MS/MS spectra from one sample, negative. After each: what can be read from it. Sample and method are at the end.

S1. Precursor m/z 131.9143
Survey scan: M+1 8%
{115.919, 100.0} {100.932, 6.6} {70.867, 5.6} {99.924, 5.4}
Likely inorganic or metal-containing ion. This scan alone may not settle the call. RT 1252 s. Collision energy 21.5.

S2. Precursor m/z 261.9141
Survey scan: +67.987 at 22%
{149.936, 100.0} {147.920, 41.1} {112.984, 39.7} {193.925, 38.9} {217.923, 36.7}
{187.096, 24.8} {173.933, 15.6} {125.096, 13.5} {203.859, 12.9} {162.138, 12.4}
Likely inorganic or metal-containing ion. RT 1252 s. Collision energy 21.5.

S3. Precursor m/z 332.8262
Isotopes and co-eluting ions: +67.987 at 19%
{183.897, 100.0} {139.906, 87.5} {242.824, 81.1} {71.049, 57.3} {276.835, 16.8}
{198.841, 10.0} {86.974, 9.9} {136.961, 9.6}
Likely inorganic or metal-containing ion. RT 1253 s. Collision energy 21.5.

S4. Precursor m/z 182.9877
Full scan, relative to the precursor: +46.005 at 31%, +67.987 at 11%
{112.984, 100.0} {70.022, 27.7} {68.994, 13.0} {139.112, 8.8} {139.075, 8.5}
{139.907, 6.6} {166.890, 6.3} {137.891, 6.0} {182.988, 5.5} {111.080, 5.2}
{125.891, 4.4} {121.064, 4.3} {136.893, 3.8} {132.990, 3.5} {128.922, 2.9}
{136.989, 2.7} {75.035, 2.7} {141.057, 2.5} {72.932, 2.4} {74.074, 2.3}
Likely inorganic or metal-containing ion. RT 1257 s. Collision energy 21.5.

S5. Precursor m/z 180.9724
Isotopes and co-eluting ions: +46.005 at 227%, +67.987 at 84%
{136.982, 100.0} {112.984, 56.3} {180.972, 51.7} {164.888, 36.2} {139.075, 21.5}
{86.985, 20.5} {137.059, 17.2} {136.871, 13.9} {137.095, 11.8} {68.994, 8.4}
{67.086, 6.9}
Likely inorganic or metal-containing ion. RT 1259 s. Collision energy 21.5.

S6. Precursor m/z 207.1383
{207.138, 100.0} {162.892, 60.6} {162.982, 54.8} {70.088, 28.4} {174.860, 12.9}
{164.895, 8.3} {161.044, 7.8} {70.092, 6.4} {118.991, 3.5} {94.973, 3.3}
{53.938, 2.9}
Likely inorganic or metal-containing ion. The spectrum may be mixed. RT 1259 s. Collision energy 21.5.

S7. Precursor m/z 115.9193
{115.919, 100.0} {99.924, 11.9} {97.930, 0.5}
Likely inorganic or metal-containing ion. This scan alone may not settle the call. RT 1259 s. Collision energy 21.5.

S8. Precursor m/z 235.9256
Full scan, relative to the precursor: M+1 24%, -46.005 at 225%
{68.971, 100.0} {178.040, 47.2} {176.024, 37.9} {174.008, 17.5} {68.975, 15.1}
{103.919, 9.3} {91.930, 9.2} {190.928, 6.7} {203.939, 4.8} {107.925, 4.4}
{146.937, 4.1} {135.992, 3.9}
Likely inorganic or metal-containing ion. This scan alone may not settle the call. RT 1260 s. Collision energy 21.5.

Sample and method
Organism: Solanum lycopersicum
MS platform: Thermo Q Exactive Plus Orbitrap
Preparation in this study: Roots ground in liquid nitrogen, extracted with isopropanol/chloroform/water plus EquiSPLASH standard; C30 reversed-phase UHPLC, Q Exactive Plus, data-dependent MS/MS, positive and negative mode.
Method: C30 reversed phase, negative mode
Treatment: hypoxia (48 h waterlogging)
Strain: Moneymaker
Extract: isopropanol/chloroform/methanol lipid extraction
Material: roots
Title: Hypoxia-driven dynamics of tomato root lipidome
